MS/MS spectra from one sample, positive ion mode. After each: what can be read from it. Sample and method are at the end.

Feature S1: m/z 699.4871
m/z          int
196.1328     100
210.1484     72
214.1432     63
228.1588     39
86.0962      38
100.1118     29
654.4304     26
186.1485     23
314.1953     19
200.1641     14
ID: Ion formula probably C36H67N4O9+. Estimated probability 0.57. It comes off at 7.6 min.
Fragment ions: 654.4304 = C34H60N3O9+ loss of C2H7N; 314.1953 = C16H28NO5+; 228.1588 = C12H22NO3+; 214.1432 = C11H20NO3+; 210.1484 = C12H20NO2+; 200.1641 = C11H22NO2+; 196.1328 = C11H18NO2+; 186.1485 = C10H20NO2+; 100.1118 = C6H14N+; 86.0962 = C5H12N+

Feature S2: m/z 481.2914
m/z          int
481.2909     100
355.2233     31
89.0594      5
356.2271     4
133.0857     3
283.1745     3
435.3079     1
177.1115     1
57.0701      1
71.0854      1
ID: Likely formula C28H42O5 ([M+Na]+, ion C28H42NaO5+). Estimated probability 0.83. It comes off at 7.6 min.
Structure candidates for C28H42O5 [M+Na]+, most likely first: 23% Chaxine B, CC(C)C(C)C=CC(C)C1CCC2C(=CC(=O)OC3(C)CCC(O)CC3=O)C(=O)CCC21C; 77% none of these
Fragment ions: 481.2909 = C28H42NaO5+ (precursor); 355.2233 = C21H32NaO3+

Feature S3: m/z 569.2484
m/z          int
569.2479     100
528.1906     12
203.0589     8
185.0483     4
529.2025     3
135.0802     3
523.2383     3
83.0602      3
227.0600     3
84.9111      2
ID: By mass alone: 135.0802 C9H11O+, 83.0602 C4H7N2+. It comes off at 7.6 min.

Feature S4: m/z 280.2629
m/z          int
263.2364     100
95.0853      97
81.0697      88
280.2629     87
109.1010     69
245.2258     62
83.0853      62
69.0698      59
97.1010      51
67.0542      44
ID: A weak lead: FA 18:2 amide, C18H33NO, [M+H]+. Estimated probability 0.66. It comes off at 7.6 min.
Fragment ions: 280.2629 = C18H34NO+ (precursor); 263.2364 = C18H31O+ loss of NH3; 245.2258 = C18H29+ loss of H2O + NH3; 109.1010 = C8H13+; 97.1010 = C7H13+; 95.0853 = C7H11+; 83.0853 = C6H11+; 81.0697 = C6H9+; 69.0698 = C5H9+; 67.0542 = C5H7+

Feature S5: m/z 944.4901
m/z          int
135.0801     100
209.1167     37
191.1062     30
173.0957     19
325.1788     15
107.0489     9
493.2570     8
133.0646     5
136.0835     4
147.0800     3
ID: Likely formula C57H66O11 ([M+NH4]+, ion C57H70NO11+). Estimated probability 0.85. It comes off at 7.7 min.
Structure candidates for C57H66O11 [M+NH4]+, most likely first: 16% CC(C)(c1ccc(OCC(O)CO)cc1)c1ccc(OCC(O)COc2ccc(C(C)(C)c3ccc(OCC(O)COc4ccc(C(C)(C)c5ccc(OCC6CO6)cc5)cc4)cc3)cc2)cc1 (in silico); 84% none of these
Fragment ions: 493.2570 = C30H37O6+; 325.1788 = C21H25O3+; 209.1167 = C12H17O3+; 191.1062 = C12H15O2+; 173.0957 = C12H13O+; 135.0801 = C9H11O+; 133.0646 = C9H9O+; 107.0489 = C7H7O+

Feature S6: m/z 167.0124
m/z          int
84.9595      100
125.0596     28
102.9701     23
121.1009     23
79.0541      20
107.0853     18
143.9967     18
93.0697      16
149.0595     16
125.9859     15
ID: Ion formula probably C11H3O2+. Possibly formed in the source. Some main peaks are unassigned, so the spectrum may be mixed. It comes off at 7.7 min.

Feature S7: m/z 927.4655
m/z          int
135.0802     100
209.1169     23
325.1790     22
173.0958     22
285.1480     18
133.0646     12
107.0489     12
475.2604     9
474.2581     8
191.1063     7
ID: Ion formula probably C57H67O11+. Estimated probability 0.55. It comes off at 7.7 min.
Fragment ions: 325.1790 = C21H25O3+; 285.1480 = C18H21O3+; 209.1169 = C12H17O3+; 191.1063 = C12H15O2+; 173.0958 = C12H13O+; 135.0802 = C9H11O+; 133.0646 = C9H9O+; 107.0489 = C7H7O+

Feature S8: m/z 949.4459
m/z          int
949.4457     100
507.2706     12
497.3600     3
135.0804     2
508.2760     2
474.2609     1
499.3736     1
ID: Likely formula C57H66O11 ([M+Na]+, ion C57H66NaO11+). This ion alone may not settle the call. Estimated probability 0.77. It comes off at 7.7 min.
Fragment ions: 949.4457 = C57H66NaO11+ (precursor); 507.2706 = C29H40NaO6+; 499.3736 = C30H52NaO4+; 135.0804 = C9H11O+

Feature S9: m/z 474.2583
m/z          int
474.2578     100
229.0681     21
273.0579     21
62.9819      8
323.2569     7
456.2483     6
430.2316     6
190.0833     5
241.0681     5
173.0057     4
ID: Ion formula probably C21H42NNaO7P+. This spectrum alone may not be enough to confirm it. It comes off at 7.7 min.

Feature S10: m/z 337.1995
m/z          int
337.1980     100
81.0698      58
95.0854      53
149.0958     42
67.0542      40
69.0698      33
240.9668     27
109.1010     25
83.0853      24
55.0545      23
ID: By mass alone: 149.0958 C10H13O+, 109.1010 C8H13+, 95.0854 C7H11+, 83.0853 C6H11+, 81.0698 C6H9+, 69.0698 C5H9+, 67.0542 C5H7+, 55.0545 C4H7+. Candidate ion formulas, none certain: C19H29O5+, score 0.50. It comes off at 7.7 min.

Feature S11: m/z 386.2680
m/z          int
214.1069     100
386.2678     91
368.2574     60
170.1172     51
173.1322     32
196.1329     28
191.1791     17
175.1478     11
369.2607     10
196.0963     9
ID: Likely formula C24H35NO3 ([M+H]+, ion C24H36NO3+). Estimated probability 0.92. It comes off at 7.7 min.
Fragment ions: 386.2678 = C24H36NO3+ (precursor); 368.2574 = C24H34NO2+ loss of H2O; 196.1329 = C11H18NO2+; 196.0963 = C10H14NO3+; 191.1791 = C14H23+; 175.1478 = C13H19+; 173.1322 = C13H17+; 170.1172 = C9H16NO2+

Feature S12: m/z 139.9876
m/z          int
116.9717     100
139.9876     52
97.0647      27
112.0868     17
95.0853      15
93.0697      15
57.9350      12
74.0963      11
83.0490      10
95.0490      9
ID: No annotation. It comes off at 7.7 min.

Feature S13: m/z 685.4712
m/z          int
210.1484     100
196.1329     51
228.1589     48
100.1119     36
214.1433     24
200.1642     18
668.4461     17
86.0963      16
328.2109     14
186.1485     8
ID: Likely formula C35H61N3O9 ([M+NH4]+, ion C35H65N4O9+). Likely class: Peptidomimetics. Estimated probability 1.00. It comes off at 7.7 min.
Structure candidates for C35H61N3O9 [M+NH4]+, most likely first: 10% Enniatin A1, CCC(C)C1C(=O)OC(C(C)C)C(=O)N(C)C(C(C)CC)C(=O)OC(C(C)C)C(=O)N(C)C(C(C)C)C(=O)OC(C(C)C)C(=O)N1C; 3% CCC(C)C1C(=O)OC(C(C)C)C(=O)N(C)C(CC(C)C)C(=O)OC(C(C)C)C(=O)N(C)C(C(C)C)C(=O)OC(C(C)C)C(=O)N1C; 87% none of these
Fragment ions: 668.4461 = C35H62N3O9+ loss of NH3; 328.2109 = C17H30NO5+; 228.1589 = C12H22NO3+; 214.1433 = C11H20NO3+; 210.1484 = C12H20NO2+; 200.1642 = C11H22NO2+; 196.1329 = C11H18NO2+; 186.1485 = C10H20NO2+; 100.1119 = C6H14N+; 86.0963 = C5H12N+

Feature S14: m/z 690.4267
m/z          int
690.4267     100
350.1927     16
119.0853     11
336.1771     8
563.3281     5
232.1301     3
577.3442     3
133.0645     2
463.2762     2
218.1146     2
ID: Likely formula C35H61N3O9 ([M+Na]+, ion C35H61N3NaO9+). Estimated probability 0.89. It comes off at 7.8 min.
Structure candidates for C35H61N3O9 [M+Na]+, most likely first: 33% Enniatin A1, CCC(C)C1C(=O)OC(C(C)C)C(=O)N(C)C(C(C)CC)C(=O)OC(C(C)C)C(=O)N(C)C(C(C)C)C(=O)OC(C(C)C)C(=O)N1C; 8% CCC(C)C1OC(=O)C(C(C)C)N(C)C(=O)C(C(C)C)OC(=O)C(CC(C)C)N(C)C(=O)C(C(C)C)OC(=O)C(C(C)C)N(C)C1=O; 6% CCC(C)C1C(=O)OC(C(C)C)C(=O)N(C)C(CC(C)C)C(=O)OC(C(C)C)C(=O)N(C)C(C(C)C)C(=O)OC(C(C)C)C(=O)N1C; 5% Enniatin E, CCC(C)C1C(=O)OC(C(C)C)C(=O)N(C)C(C(C)C)C(=O)OC(C(C)C)C(=O)N(C)C(CC(C)C)C(=O)OC(C(C)C)C(=O)N1C; 48% none of these
Fragment ions: 690.4267 = C35H61N3NaO9+ (precursor); 577.3442 = C29H50N2NaO8+; 563.3281 = C28H48N2NaO8+; 463.2762 = C23H40N2NaO6+; 336.1771 = C16H27NNaO5+; 232.1301 = C12H19NNaO2+; 218.1146 = C11H17NNaO2+; 133.0645 = C9H9O+; 119.0853 = C9H11+

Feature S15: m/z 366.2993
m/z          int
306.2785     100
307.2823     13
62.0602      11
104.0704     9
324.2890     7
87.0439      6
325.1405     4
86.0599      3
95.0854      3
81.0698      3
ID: Likely formula C22H39NO3 ([M+H]+, ion C22H40NO3+). Estimated probability 0.84. It comes off at 7.8 min.
Structure candidates for C22H39NO3 [M+H]+, most likely first: 22% CCCCCC=CCC=CCCCCCCCC(=O)NCCOC(C)=O (in silico); 78% none of these
Fragment ions: 324.2890 = C20H38NO2+ loss of C2H2O; 306.2785 = C20H36NO+ loss of C2H4O2; 104.0704 = C4H10NO2+; 87.0439 = C4H7O2+; 62.0602 = C2H8NO+

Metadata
Source: Alternaria
MS platform: Q Exactive
This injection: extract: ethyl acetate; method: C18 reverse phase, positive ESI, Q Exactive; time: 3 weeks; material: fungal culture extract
Project: Chemical and Genetic Fungal Diversity
Keywords: LCMS, ALTERNARIA
